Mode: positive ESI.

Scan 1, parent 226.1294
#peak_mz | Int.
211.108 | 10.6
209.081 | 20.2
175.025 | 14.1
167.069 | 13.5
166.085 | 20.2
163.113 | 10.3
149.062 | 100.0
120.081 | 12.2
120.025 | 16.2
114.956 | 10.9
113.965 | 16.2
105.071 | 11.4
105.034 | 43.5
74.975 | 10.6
Best ion formula, uncertain: C8H20NO6+. Some main peaks are unassigned, so the spectrum may be mixed. RT = 1.0 min

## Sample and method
Species: Homo sapiens
Mass spectrometer: maXis
This injection: treatment: antibiotic use: <1 week; material: stool; cesarean delivery: No; extract: 90% ethanol; clinical group: rotavirus vaccine responder
Title: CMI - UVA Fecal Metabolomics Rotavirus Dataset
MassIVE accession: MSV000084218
